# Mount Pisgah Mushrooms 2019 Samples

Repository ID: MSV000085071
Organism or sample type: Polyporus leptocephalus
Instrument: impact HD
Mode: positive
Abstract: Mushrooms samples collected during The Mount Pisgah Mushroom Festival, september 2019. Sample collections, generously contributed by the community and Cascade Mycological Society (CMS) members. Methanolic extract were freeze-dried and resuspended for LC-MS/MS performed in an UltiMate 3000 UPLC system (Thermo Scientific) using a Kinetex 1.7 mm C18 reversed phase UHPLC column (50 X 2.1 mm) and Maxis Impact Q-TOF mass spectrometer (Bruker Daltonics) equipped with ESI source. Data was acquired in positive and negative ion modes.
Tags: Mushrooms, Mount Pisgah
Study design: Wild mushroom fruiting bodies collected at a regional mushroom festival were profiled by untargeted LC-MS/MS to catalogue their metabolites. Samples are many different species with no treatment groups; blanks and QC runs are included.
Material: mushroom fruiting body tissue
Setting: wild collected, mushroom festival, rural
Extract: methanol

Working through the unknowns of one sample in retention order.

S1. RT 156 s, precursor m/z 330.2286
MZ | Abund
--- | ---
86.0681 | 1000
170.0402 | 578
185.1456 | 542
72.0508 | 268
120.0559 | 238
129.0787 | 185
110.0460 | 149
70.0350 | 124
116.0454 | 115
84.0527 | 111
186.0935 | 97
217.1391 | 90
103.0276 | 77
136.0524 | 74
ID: Ion formula probably C17H32NO5+. This scan alone may not settle the call.

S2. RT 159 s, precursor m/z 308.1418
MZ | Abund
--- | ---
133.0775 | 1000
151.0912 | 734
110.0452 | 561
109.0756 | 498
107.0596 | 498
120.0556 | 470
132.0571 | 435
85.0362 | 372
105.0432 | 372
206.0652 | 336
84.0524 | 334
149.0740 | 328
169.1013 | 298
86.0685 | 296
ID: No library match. No formula scored well. Fragments with one fitting formula: 169.1013 C13H13+, 120.0556 C6H6N3+, 109.0756 C6H9N2+, 107.0596 C6H7N2+.

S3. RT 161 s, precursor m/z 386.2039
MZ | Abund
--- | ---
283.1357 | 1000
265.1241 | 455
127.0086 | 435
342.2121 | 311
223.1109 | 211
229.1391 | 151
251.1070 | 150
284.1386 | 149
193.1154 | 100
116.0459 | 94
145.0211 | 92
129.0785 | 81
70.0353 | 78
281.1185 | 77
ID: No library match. No formula scored well. Losses from the precursor: CO2 to 342.2121.

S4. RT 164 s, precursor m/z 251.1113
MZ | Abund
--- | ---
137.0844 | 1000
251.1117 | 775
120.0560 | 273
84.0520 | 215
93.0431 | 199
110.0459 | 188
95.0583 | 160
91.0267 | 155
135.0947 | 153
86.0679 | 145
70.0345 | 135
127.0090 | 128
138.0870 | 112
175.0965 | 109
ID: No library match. No formula scored well.

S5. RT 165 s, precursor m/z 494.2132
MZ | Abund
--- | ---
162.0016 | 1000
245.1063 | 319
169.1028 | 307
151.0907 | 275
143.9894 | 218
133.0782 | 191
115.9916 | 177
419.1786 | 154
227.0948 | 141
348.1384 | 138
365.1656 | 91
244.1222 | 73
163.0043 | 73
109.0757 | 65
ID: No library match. No formula scored well. Losses from the precursor: C2H5NO2 to 419.1786. Fragments with one fitting formula: 109.0757 C6H9N2+.

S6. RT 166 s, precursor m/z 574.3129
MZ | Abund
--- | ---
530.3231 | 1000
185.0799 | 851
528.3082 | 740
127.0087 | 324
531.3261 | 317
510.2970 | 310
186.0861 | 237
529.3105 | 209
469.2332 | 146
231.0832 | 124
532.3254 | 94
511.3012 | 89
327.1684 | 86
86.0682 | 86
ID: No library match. No formula scored well. Losses from the precursor: CO2 to 530.3231, CH2O2 to 528.3082, CH2O2 + H2O to 510.2970.

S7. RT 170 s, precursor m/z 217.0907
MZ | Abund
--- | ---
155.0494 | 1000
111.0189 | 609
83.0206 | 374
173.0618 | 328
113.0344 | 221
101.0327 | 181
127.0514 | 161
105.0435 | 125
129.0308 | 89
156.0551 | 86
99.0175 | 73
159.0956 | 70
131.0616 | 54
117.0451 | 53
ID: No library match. No formula scored well.

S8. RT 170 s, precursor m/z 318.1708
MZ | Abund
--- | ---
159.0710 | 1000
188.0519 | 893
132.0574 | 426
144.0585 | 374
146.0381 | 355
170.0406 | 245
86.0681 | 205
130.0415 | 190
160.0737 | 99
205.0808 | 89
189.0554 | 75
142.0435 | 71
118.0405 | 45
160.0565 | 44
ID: Ion formula probably C18H24NO4+. This scan alone may not settle the call. Some main peaks are unassigned, so the spectrum may be mixed.

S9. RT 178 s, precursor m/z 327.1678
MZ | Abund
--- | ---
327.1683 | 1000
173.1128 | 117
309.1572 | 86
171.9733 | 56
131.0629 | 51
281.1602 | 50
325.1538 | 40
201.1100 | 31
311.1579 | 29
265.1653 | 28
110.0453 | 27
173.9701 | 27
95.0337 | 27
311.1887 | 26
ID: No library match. No formula scored well. Losses from the precursor: H2O to 309.1572.

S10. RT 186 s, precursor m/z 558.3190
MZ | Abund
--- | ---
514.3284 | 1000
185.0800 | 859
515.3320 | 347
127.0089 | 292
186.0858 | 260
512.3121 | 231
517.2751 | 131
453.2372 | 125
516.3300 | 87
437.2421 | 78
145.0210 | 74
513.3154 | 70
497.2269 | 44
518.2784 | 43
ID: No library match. No formula scored well. Losses from the precursor: CO2 to 514.3284, CH2O2 to 512.3121.

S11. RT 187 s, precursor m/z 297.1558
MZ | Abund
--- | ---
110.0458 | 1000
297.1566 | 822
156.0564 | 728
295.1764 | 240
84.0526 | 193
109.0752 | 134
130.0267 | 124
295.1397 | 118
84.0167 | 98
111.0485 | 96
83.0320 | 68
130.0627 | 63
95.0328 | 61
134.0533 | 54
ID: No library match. No formula scored well. Fragments with one fitting formula: 109.0752 C6H9N2+.

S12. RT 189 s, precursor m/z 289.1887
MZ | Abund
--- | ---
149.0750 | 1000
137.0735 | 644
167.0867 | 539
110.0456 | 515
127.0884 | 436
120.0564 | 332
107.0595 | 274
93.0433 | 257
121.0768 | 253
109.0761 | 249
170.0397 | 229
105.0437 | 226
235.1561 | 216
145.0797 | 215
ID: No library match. No formula scored well. Losses from the precursor: 3 H2O to 235.1561. Fragments with one fitting formula: 109.0761 C6H9N2+, 107.0595 C6H7N2+.

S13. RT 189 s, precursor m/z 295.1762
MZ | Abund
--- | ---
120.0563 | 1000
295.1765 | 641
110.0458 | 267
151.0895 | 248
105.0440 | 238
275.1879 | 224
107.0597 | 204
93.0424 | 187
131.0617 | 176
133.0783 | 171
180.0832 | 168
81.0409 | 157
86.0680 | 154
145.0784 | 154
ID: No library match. No formula scored well. Fragments with one fitting formula: 107.0597 C6H7N2+, 105.0440 C6H5N2+.

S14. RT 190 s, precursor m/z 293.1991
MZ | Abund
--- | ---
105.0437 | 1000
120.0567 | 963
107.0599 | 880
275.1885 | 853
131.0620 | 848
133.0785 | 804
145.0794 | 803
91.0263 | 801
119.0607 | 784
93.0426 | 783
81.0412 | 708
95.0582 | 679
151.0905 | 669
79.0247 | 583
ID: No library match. No formula scored well. Losses from the precursor: H2O to 275.1885. Fragments with one fitting formula: 119.0607 C7H7N2+, 107.0599 C6H7N2+.

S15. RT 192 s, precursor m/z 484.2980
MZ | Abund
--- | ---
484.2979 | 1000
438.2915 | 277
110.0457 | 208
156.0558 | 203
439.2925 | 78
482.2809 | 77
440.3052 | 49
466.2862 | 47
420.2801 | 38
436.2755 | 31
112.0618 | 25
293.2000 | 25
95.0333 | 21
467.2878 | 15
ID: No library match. No formula scored well. Losses from the precursor: H2O to 466.2862, CH2O2 to 438.2915, CH2O2 + H2O to 420.2801.

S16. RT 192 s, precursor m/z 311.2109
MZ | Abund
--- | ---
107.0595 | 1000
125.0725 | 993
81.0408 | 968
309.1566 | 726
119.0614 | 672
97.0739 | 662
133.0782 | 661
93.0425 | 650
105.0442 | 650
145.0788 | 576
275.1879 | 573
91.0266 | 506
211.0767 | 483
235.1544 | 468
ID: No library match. No formula scored well. Fragments with one fitting formula: 105.0442 C6H5N2+.

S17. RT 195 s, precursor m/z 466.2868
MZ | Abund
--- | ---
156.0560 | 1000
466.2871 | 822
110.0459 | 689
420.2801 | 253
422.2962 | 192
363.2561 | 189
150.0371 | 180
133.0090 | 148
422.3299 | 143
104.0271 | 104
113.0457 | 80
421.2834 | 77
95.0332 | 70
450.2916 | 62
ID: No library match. No formula scored well. Losses from the precursor: CO2 to 422.2962, CH2O2 to 420.2801.

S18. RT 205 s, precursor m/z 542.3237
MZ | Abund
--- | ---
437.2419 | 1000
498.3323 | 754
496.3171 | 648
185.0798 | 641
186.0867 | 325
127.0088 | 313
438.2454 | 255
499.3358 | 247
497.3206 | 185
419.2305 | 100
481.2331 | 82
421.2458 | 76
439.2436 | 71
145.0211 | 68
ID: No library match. No formula scored well. Losses from the precursor: CO2 to 498.3323, CH2O2 to 496.3171.

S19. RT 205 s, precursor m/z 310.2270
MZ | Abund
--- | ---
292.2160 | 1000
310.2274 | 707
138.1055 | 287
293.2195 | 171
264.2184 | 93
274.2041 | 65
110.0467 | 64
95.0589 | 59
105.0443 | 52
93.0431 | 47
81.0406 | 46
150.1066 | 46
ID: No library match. No formula scored well. Losses from the precursor: H2O to 292.2160. Fragments with one fitting formula: 105.0443 C6H5N2+.

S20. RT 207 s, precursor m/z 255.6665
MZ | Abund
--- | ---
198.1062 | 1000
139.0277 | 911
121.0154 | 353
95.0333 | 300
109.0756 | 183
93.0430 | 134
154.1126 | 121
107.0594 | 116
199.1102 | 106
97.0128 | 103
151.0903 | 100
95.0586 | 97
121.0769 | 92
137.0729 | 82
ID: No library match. No formula scored well.

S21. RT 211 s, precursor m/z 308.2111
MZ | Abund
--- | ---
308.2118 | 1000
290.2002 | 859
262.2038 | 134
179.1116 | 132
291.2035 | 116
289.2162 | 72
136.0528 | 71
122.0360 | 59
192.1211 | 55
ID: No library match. No formula scored well. Losses from the precursor: H2O to 290.2002, CH2O2 to 262.2038.

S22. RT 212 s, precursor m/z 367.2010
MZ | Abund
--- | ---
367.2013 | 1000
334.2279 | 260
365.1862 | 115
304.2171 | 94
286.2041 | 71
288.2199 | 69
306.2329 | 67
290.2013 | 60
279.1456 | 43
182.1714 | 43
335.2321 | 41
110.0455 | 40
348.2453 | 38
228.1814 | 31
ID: Ion formula probably C20H28N2NaO3+. This scan alone may not settle the call.

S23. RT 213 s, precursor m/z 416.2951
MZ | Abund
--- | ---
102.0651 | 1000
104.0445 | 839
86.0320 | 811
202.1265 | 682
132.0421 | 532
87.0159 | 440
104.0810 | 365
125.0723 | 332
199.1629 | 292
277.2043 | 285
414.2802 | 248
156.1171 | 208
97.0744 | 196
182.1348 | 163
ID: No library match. No formula scored well. Fragments with one fitting formula: 104.0810 C3H10N3O+.

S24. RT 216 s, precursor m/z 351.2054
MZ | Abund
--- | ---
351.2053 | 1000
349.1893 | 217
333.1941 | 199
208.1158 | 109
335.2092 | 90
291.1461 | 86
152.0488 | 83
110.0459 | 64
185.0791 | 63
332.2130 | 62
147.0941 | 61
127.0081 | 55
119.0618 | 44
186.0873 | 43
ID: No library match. No formula scored well. Losses from the precursor: H2O to 333.1941.

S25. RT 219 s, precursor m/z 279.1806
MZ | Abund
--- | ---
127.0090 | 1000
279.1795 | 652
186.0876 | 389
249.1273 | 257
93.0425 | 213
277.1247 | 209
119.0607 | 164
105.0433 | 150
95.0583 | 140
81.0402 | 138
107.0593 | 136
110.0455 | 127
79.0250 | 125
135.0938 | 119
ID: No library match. No formula scored well. Fragments with one fitting formula: 119.0607 C7H7N2+.

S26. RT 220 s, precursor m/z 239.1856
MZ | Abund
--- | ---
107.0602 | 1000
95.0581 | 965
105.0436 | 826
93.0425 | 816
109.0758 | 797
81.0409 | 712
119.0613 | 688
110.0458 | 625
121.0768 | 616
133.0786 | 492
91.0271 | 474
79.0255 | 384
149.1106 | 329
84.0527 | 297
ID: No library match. No formula scored well. Fragments with one fitting formula: 109.0758 C6H9N2+, 107.0602 C6H7N2+.

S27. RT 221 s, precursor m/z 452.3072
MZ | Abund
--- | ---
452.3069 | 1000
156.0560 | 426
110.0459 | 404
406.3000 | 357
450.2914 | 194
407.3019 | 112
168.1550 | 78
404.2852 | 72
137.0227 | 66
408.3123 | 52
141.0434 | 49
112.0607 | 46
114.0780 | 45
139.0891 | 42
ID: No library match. No formula scored well. Losses from the precursor: CH2O2 to 406.3000.

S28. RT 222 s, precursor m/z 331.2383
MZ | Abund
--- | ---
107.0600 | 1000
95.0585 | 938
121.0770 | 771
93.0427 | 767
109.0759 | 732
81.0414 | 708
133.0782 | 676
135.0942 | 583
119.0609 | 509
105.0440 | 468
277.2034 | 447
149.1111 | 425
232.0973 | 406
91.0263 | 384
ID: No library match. No formula scored well. Fragments with one fitting formula: 109.0759 C6H9N2+, 107.0600 C6H7N2+, 105.0440 C6H5N2+.

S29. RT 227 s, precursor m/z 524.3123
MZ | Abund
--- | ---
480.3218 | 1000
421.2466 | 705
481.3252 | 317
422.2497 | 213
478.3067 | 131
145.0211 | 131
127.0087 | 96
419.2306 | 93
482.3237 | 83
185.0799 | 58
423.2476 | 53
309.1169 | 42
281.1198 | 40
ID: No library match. No formula scored well. Losses from the precursor: CO2 to 480.3218, CH2O2 to 478.3067.
